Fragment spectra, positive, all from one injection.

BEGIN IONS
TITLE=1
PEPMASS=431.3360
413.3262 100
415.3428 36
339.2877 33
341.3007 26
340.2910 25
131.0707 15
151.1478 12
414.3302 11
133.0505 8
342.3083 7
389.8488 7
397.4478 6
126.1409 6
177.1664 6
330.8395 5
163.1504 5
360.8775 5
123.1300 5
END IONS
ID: Mass differences fit H2O to 413.3262. Tentative formulas, best first: C25H43N4O2+, score 0.13. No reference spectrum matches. tR 7.1 min.

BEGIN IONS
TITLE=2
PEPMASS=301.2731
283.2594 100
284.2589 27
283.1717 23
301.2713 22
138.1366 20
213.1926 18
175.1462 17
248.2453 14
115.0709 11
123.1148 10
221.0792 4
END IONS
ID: Tentative composition C18H37O3+. Another ion of the same compound would help confirm this. tR 7.7 min.

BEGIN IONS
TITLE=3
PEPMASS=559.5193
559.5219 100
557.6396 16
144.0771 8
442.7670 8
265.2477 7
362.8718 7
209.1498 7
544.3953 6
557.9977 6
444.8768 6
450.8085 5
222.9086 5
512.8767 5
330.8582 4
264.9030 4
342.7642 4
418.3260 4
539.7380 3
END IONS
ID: Composition C34H68N2NaO2+; not identified further. Another ion of the same compound would help confirm this. tR 8.8 min.

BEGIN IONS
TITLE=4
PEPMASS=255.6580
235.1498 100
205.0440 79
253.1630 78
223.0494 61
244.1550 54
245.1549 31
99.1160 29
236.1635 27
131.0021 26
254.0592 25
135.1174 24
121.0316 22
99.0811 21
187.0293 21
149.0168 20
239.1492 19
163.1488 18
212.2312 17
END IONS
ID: No confident formula. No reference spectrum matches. tR 7.0 min.

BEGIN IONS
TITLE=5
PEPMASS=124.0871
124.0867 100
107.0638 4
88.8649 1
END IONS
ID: Composition C6H10N3+; not identified further. This scan alone may not settle the call. tR 8.7 min.

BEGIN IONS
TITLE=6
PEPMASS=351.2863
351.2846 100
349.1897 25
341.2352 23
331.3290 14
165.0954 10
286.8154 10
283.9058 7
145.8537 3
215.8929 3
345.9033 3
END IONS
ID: Composition C20H40NaO3+; not identified further. Another ion of the same compound would help confirm this. tR 8.1 min.

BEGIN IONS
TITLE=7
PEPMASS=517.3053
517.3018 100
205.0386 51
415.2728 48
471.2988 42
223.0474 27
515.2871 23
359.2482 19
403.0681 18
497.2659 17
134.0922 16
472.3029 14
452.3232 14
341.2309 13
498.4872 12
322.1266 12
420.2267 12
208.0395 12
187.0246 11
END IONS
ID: Mass differences fit CH2O2 to 471.2988. No confident formula. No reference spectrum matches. tR 7.2 min.

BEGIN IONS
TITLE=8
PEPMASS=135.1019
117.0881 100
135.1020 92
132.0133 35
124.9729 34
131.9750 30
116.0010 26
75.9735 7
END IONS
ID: Tentative composition C6H15O3+. This scan alone may not settle the call. tR 3.2 min.

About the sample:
MS platform: maXis
Preparation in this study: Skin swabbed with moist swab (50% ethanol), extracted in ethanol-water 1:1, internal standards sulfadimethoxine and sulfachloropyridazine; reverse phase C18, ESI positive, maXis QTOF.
Sample metadata: extract: ethanol-water 1:1; run type: standard; method: C18 reverse phase, ESI positive, maXis
Data set: Shiseido skin samples
